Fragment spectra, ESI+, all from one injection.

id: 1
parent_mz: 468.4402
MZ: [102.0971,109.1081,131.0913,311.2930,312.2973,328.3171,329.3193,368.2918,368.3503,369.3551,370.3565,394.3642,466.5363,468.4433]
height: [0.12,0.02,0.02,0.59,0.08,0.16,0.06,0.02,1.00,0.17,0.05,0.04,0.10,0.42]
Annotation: Composition C29H58NO3+; not identified further. This scan alone may not settle the call. Retention time: 7.4 min.

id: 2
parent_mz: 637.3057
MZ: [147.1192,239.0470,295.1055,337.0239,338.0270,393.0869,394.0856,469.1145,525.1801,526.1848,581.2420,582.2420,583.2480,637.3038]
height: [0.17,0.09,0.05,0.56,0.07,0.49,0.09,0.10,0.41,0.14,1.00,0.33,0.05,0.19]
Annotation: Best ion formula, uncertain: C33H51O8P2+. (p = 0.58). Retention time: 7.6 min.
Ranked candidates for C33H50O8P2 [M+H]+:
CC(C)(C)c1ccc(OP2(=O)OCC3(CO2)COP(=O)(Oc2ccc(C(C)(C)C)cc2C(C)(C)C)OC3)c(C(C)(C)C)c1, p=0.47
something else, p=0.53
Peaks:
637.3038 C33H51O8P2+ (precursor)
581.2420 C29H43O8P2+ loss of C4H8
525.1801 C25H35O8P2+
393.0869 C15H23O8P2+

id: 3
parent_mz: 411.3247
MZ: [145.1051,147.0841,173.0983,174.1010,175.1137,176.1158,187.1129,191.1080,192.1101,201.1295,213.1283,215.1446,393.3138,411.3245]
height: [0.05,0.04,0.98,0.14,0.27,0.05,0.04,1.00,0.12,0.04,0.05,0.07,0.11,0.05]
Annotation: Composition C28H43O2+; not identified further. This scan alone may not settle the call. Retention time: 7.8 min.

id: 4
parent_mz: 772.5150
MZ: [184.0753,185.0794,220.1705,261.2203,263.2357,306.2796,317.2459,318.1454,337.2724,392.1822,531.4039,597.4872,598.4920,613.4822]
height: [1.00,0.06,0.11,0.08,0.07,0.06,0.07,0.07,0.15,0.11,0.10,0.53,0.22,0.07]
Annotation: Likely the lipid PS 35:3 (C41H74NO10P, [M+H]+). (p = 0.84). Retention time: 7.9 min.
Peaks:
531.4039 C33H55O5+
306.2796 C20H36NO+
220.1705 C14H22NO+
184.0753 C5H15NO4P+

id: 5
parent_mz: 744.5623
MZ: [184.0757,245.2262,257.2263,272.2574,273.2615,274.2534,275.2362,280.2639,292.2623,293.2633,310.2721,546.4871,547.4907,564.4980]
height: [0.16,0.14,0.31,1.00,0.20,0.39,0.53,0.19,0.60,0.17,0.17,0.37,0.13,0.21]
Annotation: Composition C41H78NO10+; not identified further. Retention time: 7.9 min.

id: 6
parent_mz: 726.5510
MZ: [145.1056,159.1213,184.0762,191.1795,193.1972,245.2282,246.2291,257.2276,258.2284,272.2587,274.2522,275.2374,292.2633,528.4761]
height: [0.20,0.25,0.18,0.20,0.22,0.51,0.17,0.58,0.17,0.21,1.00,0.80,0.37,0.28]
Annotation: Ion C41H76NO9+, likely [M+H]+ of C41H75NO9; structure open. (p = 0.95). Retention time: 8.0 min.
Peaks:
292.2633 C19H34NO+
275.2374 C19H31O+
272.2587 C16H34NO2+
257.2276 C19H29+
245.2282 C18H29+
193.1972 C14H25+
191.1795 C14H23+
184.0762 C12H10NO+

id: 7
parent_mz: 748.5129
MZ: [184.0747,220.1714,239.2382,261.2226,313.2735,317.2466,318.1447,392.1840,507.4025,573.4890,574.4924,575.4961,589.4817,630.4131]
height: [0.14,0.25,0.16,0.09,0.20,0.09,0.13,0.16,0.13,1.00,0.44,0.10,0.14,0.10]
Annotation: Ion C39H75NO10P+, likely [M+H]+ of C39H74NO10P; structure open. Likely class: Glycerophospholipids. (p = 0.79). Retention time: 8.2 min.
Peaks:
630.4131 C33H61NO8P+
589.4817 C37H65O5+
573.4890 C37H65O4+
392.1840 C17H31NO7P+
313.2735 C19H37O3+
261.2226 C18H29O+
239.2382 C16H31O+
220.1714 C14H22NO+
184.0747 C5H15NO4P+

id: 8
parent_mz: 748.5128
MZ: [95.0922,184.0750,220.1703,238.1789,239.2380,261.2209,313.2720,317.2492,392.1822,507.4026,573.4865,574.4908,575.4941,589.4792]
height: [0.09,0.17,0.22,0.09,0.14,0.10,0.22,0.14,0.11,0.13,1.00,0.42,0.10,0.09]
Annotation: Ion C39H75NO10P+, likely [M+H]+ of C39H74NO10P; structure open. Likely class: Glycerophospholipids. (p = 0.80). Retention time: 8.2 min.
Peaks:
589.4792 C37H66O3P+
317.2492 C21H33O2+
261.2209 C18H29O+
239.2380 C16H31O+
220.1703 C14H22NO+
184.0750 C5H15NO4P+

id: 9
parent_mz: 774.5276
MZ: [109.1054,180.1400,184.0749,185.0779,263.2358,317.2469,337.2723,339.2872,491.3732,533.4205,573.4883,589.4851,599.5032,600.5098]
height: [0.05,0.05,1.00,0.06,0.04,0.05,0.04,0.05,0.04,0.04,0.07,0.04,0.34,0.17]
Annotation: Ion C41H77NO10P+, likely [M+H]+ of C41H76NO10P; structure open. Likely class: Glycerophospholipids. (p = 0.82). Retention time: 8.2 min.
Peaks:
599.5032 C39H67O4+
573.4883 C37H65O4+
533.4205 C33H57O5+
491.3732 C30H51O5+
184.0749 C5H15NO4P+
180.1400 C11H18NO+

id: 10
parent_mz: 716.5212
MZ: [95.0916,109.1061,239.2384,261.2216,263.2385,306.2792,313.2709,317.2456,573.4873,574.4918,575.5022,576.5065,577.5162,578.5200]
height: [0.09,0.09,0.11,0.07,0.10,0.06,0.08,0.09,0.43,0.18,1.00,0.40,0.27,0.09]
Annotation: Composition C39H75NO8P+; not identified further. (p = 1.00). Retention time: 8.2 min.
Peaks:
573.4873 C37H65O4+
306.2792 C20H36NO+
263.2385 C18H31O+
261.2216 C18H29O+
239.2384 C16H31O+

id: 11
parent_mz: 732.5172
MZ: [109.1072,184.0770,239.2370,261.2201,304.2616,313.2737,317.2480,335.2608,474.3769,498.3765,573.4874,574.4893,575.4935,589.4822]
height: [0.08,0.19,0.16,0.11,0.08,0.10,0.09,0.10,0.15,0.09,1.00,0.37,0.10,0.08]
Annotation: Best ion formula, uncertain: C39H75NO9P+. (p = 0.61). Retention time: 8.2 min.
Peaks:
589.4822 C37H65O5+
573.4874 C37H65O4+
498.3765 C28H53NO4P+
335.2608 C21H35O3+
317.2480 C21H33O2+
313.2737 C19H37O3+
239.2370 C16H31O+
184.0770 C12H10NO+

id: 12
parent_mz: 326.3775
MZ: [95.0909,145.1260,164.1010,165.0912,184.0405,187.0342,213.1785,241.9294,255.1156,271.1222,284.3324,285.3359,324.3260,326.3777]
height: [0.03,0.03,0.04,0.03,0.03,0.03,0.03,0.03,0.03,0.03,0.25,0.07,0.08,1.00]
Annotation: Best ion formula, uncertain: C22H48N+. Retention time: 8.3 min.

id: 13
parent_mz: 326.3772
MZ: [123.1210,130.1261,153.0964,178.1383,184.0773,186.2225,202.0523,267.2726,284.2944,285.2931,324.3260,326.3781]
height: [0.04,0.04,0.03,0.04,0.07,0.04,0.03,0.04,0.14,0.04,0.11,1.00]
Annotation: Best ion formula, uncertain: C22H48N+. Retention time: 8.4 min.

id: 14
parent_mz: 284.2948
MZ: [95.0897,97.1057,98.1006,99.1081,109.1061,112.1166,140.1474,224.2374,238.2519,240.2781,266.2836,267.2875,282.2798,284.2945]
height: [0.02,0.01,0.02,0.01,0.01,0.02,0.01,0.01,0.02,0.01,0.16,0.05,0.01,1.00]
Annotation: Composition C18H38NO+; not identified further. This scan alone may not settle the call. Retention time: 8.4 min.

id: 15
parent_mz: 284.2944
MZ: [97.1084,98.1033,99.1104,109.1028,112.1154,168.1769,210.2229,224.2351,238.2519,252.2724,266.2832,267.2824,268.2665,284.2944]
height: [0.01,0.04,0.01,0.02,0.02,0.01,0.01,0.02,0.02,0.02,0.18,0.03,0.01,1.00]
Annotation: Composition C18H38NO+; not identified further. This scan alone may not settle the call. Retention time: 8.5 min.

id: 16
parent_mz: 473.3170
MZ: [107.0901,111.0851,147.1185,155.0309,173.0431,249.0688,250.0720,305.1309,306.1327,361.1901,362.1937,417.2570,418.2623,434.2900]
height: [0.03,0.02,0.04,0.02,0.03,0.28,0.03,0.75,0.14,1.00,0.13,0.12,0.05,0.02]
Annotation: Ion C29H46O3P+, likely [M+H]+ of C29H45O3P; structure open. Retention time: 8.5 min.

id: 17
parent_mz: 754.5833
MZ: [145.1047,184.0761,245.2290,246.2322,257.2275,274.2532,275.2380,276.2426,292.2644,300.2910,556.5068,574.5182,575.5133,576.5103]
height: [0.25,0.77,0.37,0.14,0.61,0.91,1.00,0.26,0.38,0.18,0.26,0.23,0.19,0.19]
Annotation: No annotation. Retention time: 8.5 min.

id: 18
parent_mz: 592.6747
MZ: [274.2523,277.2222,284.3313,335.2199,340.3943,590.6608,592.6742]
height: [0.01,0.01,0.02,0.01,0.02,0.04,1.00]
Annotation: Composition C41H86N+; not identified further. Retention time: 8.5 min.

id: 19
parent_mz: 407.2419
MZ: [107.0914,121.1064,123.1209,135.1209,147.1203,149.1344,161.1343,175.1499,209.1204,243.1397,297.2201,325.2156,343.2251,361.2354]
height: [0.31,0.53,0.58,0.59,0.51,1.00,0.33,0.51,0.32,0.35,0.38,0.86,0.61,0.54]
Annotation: Fragments with one fitting formula: 161.1343 C12H17+. Retention time: 8.6 min.

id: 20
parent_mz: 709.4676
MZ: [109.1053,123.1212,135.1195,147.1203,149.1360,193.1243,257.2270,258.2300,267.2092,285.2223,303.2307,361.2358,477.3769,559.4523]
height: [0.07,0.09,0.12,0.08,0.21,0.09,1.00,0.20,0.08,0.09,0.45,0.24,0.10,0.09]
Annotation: Ion C43H65O8+, likely [M+H]+ of C43H64O8; structure open. Retention time: 8.6 min.

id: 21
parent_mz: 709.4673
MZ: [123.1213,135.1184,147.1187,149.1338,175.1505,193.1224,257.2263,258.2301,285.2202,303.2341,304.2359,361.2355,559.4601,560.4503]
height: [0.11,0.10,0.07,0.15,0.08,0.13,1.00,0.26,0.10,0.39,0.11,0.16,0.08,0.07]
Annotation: Ion C43H65O8+, likely [M+H]+ of C43H64O8; structure open. Likely class: Prenol lipids. (p = 0.86). Retention time: 8.6 min.
Ranked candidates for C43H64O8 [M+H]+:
CC12CCC3C(CCC4C(C)(C(=O)O)CCCC34C)(CC1OC(=O)CC(=O)OC1CC34CCC5C(C)(C(=O)O)CCCC5(C)C3CCC1(C)C4)C2, p=0.12
CC1CC23CCC4C(C)(C(=O)O)CCCC4(C)C2CCC1(OC(=O)CC(=O)OC12CCC4C(CCC5C(C)(C(=O)O)CCCC45C)(CC1C)C2)C3, p=0.08
something else, p=0.80
Peaks:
303.2341 C20H31O2+
257.2263 C19H29+
193.1224 C12H17O2+
149.1338 C11H17+
135.1184 C10H15+

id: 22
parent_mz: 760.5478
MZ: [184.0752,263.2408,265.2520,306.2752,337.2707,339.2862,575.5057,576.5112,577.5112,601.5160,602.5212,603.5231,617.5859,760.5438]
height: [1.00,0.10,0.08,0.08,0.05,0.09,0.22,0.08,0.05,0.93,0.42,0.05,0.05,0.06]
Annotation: Best ion formula, uncertain: C41H79NO9P+. Likely class: Glycerophospholipids. (p = 0.71). Retention time: 8.6 min.
Peaks:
760.5438 C41H79NO9P+ (precursor)
575.5057 C37H67O4+
184.0752 C5H15NO4P+

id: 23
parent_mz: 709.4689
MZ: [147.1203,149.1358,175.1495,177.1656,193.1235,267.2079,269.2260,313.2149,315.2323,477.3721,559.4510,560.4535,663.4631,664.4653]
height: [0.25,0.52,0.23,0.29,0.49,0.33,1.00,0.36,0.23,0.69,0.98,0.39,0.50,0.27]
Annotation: Ion C43H65O8+, likely [M+H]+ of C43H64O8; structure open. This scan alone may not settle the call. (p = 0.75). Retention time: 8.7 min.
Ranked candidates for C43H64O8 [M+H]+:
CC12CCC3C(CCC4C(C)(C(=O)O)CCCC34C)(CC1OC(=O)CC(=O)OC1CC34CCC5C(C)(C(=O)O)CCCC5(C)C3CCC1(C)C4)C2, p=0.09
CC1CC23CCC4C(C)(C(=O)O)CCCC4(C)C2CCC1(OC(=O)CC(=O)OC12CCC4C(CCC5C(C)(C(=O)O)CCCC45C)(CC1C)C2)C3, p=0.06
something else, p=0.85
Peaks:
663.4631 C42H63O6+ loss of CH2O2
559.4510 C39H59O2+
477.3721 C33H49O2+
315.2323 C21H31O2+
269.2260 C20H29+
193.1235 C12H17O2+
177.1656 C13H21+
175.1495 C13H19+

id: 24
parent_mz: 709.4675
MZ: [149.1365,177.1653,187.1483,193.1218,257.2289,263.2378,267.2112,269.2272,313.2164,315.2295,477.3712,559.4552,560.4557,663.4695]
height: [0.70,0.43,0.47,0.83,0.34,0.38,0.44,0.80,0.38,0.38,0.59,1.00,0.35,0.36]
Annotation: Best ion formula, uncertain: C43H65O8+. This scan alone may not settle the call. Retention time: 8.7 min.

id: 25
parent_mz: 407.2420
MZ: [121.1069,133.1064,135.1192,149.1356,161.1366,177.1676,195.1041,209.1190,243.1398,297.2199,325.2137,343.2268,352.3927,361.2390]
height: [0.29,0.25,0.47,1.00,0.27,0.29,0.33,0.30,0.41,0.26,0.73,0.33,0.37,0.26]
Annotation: Mass differences fit CH2O2 to 361.2390, CH2O2 + H2O to 343.2268. Retention time: 8.8 min.

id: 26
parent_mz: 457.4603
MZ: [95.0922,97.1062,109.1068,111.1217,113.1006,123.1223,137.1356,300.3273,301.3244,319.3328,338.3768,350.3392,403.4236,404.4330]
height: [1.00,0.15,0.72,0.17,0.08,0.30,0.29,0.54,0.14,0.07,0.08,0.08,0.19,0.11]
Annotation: Best ion formula, uncertain: C29H61O3+. This ion alone may not settle the call. Some main peaks are unassigned, so the spectrum may be mixed. Retention time: 9.0 min.

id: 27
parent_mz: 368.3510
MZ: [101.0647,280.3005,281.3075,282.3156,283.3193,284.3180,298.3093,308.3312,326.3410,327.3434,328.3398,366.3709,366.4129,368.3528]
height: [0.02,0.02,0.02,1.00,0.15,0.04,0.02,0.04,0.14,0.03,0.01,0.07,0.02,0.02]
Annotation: Composition C23H46NO2+; not identified further. This scan alone may not settle the call. (p = 0.93). Retention time: 9.1 min.
Peaks:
368.3528 C23H46NO2+ (precursor)
308.3312 C21H42N+ loss of C2H4O2
282.3156 C19H40N+ loss of C4H6O2

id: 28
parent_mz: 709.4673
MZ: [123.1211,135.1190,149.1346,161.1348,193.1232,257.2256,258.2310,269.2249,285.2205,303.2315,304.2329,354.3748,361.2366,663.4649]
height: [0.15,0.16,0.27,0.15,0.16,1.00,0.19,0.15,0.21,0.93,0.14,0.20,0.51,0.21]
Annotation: Mass differences fit CH2O2 to 663.4649. Retention time: 9.1 min.

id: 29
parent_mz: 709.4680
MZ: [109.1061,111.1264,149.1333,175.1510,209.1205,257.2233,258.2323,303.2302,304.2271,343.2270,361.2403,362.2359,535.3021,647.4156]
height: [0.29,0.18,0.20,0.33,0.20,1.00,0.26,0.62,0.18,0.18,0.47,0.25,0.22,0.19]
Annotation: Best ion formula, uncertain: C43H65O8+. Some main peaks are unassigned, so the spectrum may be mixed. Retention time: 9.1 min.

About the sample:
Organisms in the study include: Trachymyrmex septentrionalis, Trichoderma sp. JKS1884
Mass spectrometer: maXis
Run details: extract: dichloromethane:methanol 2:1; material: fungus garden; time: day 4; treatment: Trichoderma sp. JKS1884
Title: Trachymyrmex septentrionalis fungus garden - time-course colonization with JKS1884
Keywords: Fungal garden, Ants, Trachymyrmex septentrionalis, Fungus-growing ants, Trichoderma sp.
